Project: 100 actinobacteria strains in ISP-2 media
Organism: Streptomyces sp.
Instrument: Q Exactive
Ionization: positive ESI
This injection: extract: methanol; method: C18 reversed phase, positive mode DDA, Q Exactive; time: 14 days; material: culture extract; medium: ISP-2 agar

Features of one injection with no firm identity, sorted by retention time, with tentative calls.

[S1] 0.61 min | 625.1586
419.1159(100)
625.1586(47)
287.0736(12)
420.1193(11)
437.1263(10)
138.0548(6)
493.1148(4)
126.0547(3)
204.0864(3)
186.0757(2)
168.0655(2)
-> C22H34NaO19+; most likely C22H34O19 as [M+Na]+. No structure assigned. (p = 0.79).
Fragment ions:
625.1586 C22H34NaO19+ (precursor)
437.1263 C15H26NaO13+
419.1159 C15H24NaO12+
287.0736 C10H16NaO8+
Chance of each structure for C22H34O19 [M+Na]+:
Ribocitrin, O=C(O)CCC(CC(=O)O)(OC1OC(CO)C(OC2OC(CO)C(O)C2OC2OC(CO)C(O)C2O)C1O)C(=O)O (46%)
O=C(O)CCC(CC(=O)O)(OC1OC(CO)C(OC2OC(CO)C(O)C2O)C1OC1OC(CO)C(O)C1O)C(=O)O (18%)
none of these (36%)

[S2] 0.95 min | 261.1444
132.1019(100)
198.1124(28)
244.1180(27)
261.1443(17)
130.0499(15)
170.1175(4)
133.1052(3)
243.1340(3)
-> [M+H]+ of C11H20N2O5; a weak lead is gamma-Glutamylleucine, CC(C)CC(NC(=O)CCC(N)C(=O)O)C(=O)O or something close to it. Class: Carboxylic acids and derivatives. (p = 0.67).
Fragment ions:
261.1443 C11H21N2O5+ (precursor)
244.1180 C11H18NO5+ (loss of NH3)
198.1124 C10H16NO3+ (loss of CH5NO2)
132.1019 C6H14NO2+
130.0499 C5H8NO3+
Chance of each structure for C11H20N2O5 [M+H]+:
gamma-Glutamylleucine, CC(C)CC(NC(=O)CCC(N)C(=O)O)C(=O)O (67%)
gamma-Glu-Ile, CCC(C)C(NC(=O)CCC(N)C(=O)O)C(=O)O (9%)
none of these (24%)

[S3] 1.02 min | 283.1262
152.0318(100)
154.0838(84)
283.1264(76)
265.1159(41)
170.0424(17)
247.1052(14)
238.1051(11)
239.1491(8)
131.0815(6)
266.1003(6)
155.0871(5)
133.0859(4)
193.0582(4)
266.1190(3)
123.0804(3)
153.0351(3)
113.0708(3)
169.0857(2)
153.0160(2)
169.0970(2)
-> [M+Na]+ of C11H20N2O5; a weak lead is gamma-Glutamylleucine, CC(C)CC(NC(=O)CCC(N)C(=O)O)C(=O)O or something close to it. Class: Carboxylic acids and derivatives. (p = 0.53).
Fragment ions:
283.1264 C11H20N2NaO5+ (precursor)
266.1003 C11H17NNaO5+ (loss of NH3)
265.1159 C11H18N2NaO4+ (loss of H2O)
238.1051 C10H17NNaO4+ (loss of CH3NO)
170.0424 C5H9NNaO4+
154.0838 C6H13NNaO2+
152.0318 C5H7NNaO3+
133.0859 C6H13O3+
131.0815 C5H11N2O2+
Chance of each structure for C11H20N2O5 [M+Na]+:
gamma-Glutamylleucine, CC(C)CC(NC(=O)CCC(N)C(=O)O)C(=O)O (15%)
gamma-Glu-Ile, CCC(C)C(NC(=O)CCC(N)C(=O)O)C(=O)O (5%)
none of these (80%)

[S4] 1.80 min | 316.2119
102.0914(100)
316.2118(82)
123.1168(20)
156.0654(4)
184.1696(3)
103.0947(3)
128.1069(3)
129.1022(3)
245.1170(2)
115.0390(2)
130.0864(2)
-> C16H30NO5+; most likely C16H29NO5 as [M+H]+. No structure assigned. Class: Fatty Acyls. (p = 0.89).
Fragment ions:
316.2118 C16H30NO5+ (precursor)
123.1168 C9H15+
102.0914 C5H12NO+
Chance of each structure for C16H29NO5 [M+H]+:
COC(=O)CCC(=O)OCCN1C(C)(C)CC(O)CC1(C)C (11%)
CC1(C)CC(OC(=O)CCCC(=O)O)CC(C)(C)N1CCO (in silico) (3%)
COC(=O)CCC(=O)OC1CC(C)(C)N(CCO)C(C)(C)C1 (in silico) (3%)
none of these (83%)

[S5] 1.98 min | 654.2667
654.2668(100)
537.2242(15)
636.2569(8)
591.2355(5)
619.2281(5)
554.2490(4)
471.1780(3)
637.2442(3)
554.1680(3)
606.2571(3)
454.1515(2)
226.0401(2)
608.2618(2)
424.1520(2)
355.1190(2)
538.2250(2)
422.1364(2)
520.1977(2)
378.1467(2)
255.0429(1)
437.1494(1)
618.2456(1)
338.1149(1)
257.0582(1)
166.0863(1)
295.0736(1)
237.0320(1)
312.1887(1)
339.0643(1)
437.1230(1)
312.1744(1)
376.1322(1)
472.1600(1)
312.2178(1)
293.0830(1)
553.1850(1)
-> Precursor loses H2O to 636.2569, H2O + NH3 to 619.2281, CH2O2 to 608.2618. Candidate ion formulas, none certain: C34H44N3O6S2+ (92% of fragment height). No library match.

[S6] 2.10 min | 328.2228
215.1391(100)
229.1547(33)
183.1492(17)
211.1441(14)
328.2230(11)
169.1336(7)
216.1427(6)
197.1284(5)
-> [M+H]+ of C16H29N3O4; a weak lead is CCC(C)C(NC(=O)C1CCCN1C(=O)C(N)C(C)C)C(=O)O or something close to it. (p = 0.52).
Fragment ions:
328.2230 C16H30N3O4+ (precursor)
229.1547 C11H21N2O3+ (loss of C5H9NO)
215.1391 C10H19N2O3+
211.1441 C11H19N2O2+
197.1284 C10H17N2O2+
183.1492 C10H19N2O+
169.1336 C9H17N2O+
Chance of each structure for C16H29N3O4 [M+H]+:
Ile-Pro-Val, CCC(C)C(N)C(=O)N1CCCC1C(=O)NC(C(=O)O)C(C)C (28%)
Leu-Pro-Val, CC(C)CC(N)C(=O)N1CCCC1C(=O)NC(C(=O)O)C(C)C (14%)
Diprotin B, CC(C)CC(NC(=O)C1CCCN1C(=O)C(N)C(C)C)C(=O)O (8%)
CCC(C)C(NC(=O)C1CCCN1C(=O)C(N)C(C)C)C(=O)O (6%)
none of these (44%)

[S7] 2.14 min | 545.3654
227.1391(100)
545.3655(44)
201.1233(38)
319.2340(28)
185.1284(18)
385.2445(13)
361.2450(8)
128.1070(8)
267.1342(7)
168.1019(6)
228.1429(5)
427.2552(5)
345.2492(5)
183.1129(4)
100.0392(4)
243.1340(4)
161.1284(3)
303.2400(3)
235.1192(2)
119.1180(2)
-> [M+H]+ of C25H48N6O7; a weak lead is CC(=O)N(O)CCCCCNC(=O)CCC(=O)NCCCCCNC(=O)CCC(=O)N(O)CCCCCN or something close to it. (p = 0.52).
Fragment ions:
545.3655 C25H49N6O7+ (precursor)
427.2552 C20H35N4O6+
385.2445 C18H33N4O5+
361.2450 C16H33N4O5+
345.2492 C16H33N4O4+
319.2340 C14H31N4O4+
227.1391 C11H19N2O3+
201.1233 C9H17N2O3+
185.1284 C9H17N2O2+
183.1129 C9H15N2O2+
168.1019 C9H14NO2+
128.1070 C7H14NO+
Chance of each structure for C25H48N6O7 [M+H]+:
CC(=O)N(O)CCCCCNC(=O)CCC(=O)N(O)CCCCCNC(=O)CCC(=O)NCCCCCN (15%)
CC(=O)NCCCCCNC(=O)CCC(=O)N(O)CCCCCNC(=O)CCC(=O)N(O)CCCCCN (8%)
CC(=O)N(O)CCCCCNC(=O)CCC(=O)NCCCCCNC(=O)CCC(=O)N(O)CCCCCN (5%)
none of these (72%)

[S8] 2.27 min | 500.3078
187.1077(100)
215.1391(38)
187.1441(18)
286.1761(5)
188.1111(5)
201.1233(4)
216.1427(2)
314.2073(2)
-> C23H42N5O7+; most likely C23H41N5O7 as [M+H]+. No structure assigned. A better scan would help confirm this. (p = 0.79).
Fragment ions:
286.1761 C13H24N3O4+
215.1391 C10H19N2O3+
201.1233 C9H17N2O3+
187.1441 C9H19N2O2+
187.1077 C8H15N2O3+

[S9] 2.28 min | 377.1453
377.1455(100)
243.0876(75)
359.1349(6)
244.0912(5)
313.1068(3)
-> [M+H]+ of C17H20N4O6, probably Riboflavin, Cc1cc2nc3c(=O)[nH]c(=O)nc-3n(CC(O)C(O)C(O)CO)c2cc1C. (p = 0.90).
Fragment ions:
377.1455 C17H21N4O6+ (precursor)
359.1349 C17H19N4O5+ (loss of H2O)
243.0876 C12H11N4O2+
Chance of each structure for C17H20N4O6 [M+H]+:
Riboflavin, Cc1cc2nc3c(=O)[nH]c(=O)nc-3n(CC(O)C(O)C(O)CO)c2cc1C (90%)
none of these (10%)

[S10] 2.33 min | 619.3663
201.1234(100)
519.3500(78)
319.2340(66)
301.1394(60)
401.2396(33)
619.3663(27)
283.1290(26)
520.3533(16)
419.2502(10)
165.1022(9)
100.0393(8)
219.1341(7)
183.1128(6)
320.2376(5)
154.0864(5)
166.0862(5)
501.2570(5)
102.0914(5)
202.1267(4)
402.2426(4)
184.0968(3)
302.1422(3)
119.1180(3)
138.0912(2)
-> [M+H]+ of C27H50N6O10; probably Desferrioxamine G1, NCCCCCN(O)C(=O)CCC(O)=NCCCCCN(O)C(=O)CCC(O)=NCCCCCN(O)C(=O)CCC(=O)O or a near isomer. Class: Fatty Acyls. (p = 0.78).
Fragment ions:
619.3663 C27H51N6O10+ (precursor)
519.3500 C23H47N6O7+
419.2502 C18H35N4O7+
319.2340 C14H31N4O4+
301.1394 C13H21N2O6+
283.1290 C13H19N2O5+
219.1341 C9H19N2O4+
201.1234 C9H17N2O3+
183.1128 C9H15N2O2+
166.0862 C9H12NO2+
165.1022 C9H13N2O+
154.0864 C8H12NO2+
102.0914 C5H12NO+
100.0393 C4H6NO2+
Chance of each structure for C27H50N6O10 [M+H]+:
Desferrioxamine G1, NCCCCCN(O)C(=O)CCC(O)=NCCCCCN(O)C(=O)CCC(O)=NCCCCCN(O)C(=O)CCC(=O)O (48%)
none of these (52%)

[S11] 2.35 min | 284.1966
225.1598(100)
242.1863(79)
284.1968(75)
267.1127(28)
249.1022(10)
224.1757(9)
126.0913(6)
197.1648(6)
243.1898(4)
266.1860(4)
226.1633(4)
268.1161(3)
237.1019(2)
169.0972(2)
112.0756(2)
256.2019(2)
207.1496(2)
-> C14H26N3O3+; most likely C14H25N3O3 as [M+H]+. No structure assigned. (p = 0.71).
Fragment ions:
284.1968 C14H26N3O3+ (precursor)
266.1860 C14H24N3O2+ (loss of H2O)
242.1863 C12H24N3O2+ (loss of C2H2O)
225.1598 C12H21N2O2+ (loss of C2H5NO)
224.1757 C12H22N3O+ (loss of C2H4O2)
197.1648 C11H21N2O+ (loss of C3H5NO2)
126.0913 C7H12NO+
Chance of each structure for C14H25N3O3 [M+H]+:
CC(=O)NCCCCC1NC(=O)C(CC(C)C)NC1=O (in silico) (13%)
none of these (87%)

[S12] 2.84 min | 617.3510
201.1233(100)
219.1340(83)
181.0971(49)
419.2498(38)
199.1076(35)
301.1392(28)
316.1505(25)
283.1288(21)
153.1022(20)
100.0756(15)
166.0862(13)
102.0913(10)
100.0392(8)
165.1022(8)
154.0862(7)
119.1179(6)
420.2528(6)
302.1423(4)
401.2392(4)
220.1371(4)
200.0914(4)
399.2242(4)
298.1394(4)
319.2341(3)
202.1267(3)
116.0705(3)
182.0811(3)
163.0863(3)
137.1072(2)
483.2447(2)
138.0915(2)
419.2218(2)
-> [M+H]+ of C27H48N6O10; a weak lead is O=C1CCC(=O)N(O)CCCCCNC(=O)CCC(=O)N(O)CCCCCN(O)C(=O)CCC(=O)N(O)CCCCCN1 or something close to it. (p = 0.52).
Fragment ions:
419.2498 C18H35N4O7+
316.1505 C13H22N3O6+
301.1392 C13H21N2O6+
283.1288 C13H19N2O5+
219.1340 C9H19N2O4+
201.1233 C9H17N2O3+
199.1076 C9H15N2O3+
181.0971 C9H13N2O2+
166.0862 C9H12NO2+
165.1022 C9H13N2O+
154.0862 C8H12NO2+
153.1022 C8H13N2O+
119.1179 C5H15N2O+
102.0913 C5H12NO+
100.0756 C5H10NO+
100.0392 C4H6NO2+

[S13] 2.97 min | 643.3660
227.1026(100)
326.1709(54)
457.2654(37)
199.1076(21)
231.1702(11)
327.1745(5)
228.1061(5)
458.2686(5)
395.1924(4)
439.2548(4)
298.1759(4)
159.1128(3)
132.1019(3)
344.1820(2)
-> Ion formula probably C29H51N6O10+. This ion alone may not settle the call. (p = 0.79).
Fragment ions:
457.2654 C21H37N4O7+
326.1709 C15H24N3O5+
231.1702 C11H23N2O3+
227.1026 C10H15N2O4+
199.1076 C9H15N2O3+

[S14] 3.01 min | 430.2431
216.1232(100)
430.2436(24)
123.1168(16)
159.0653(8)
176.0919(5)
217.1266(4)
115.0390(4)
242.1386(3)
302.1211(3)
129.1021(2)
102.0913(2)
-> [M+H]+ of C21H35NO8, probably COC(=O)CCC(=O)OCCN1C(C)(C)CC(OC(=O)CCC(=O)OC)CC1(C)C. (p = 0.77).
Fragment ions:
430.2436 C21H36NO8+ (precursor)
216.1232 C10H18NO4+
176.0919 C7H14NO4+
159.0653 C7H11O4+
123.1168 C9H15+
Chance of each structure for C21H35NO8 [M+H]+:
COC(=O)CCC(=O)OCCN1C(C)(C)CC(OC(=O)CCC(=O)OC)CC1(C)C (77%)
none of these (23%)

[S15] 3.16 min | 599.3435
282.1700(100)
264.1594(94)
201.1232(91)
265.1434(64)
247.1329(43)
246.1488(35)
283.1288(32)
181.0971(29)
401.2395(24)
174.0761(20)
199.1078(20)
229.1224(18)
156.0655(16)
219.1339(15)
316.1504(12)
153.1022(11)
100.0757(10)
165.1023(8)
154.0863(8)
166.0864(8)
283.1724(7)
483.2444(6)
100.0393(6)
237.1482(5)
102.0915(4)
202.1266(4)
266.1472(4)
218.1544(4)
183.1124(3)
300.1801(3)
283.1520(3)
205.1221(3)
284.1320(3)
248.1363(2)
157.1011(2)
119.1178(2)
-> Small ions: 174.0761 C7H12NO4+, 166.0864 C9H12NO2+, 165.1023 C9H13N2O+, 156.0655 C7H10NO3+, 154.0863 C8H12NO2+, 153.1022 C8H13N2O+, 100.0757 C5H10NO+, 100.0393 C4H6NO2+. Candidate ion formulas, none certain: C32H47N4O7+ (100% of fragment height). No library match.
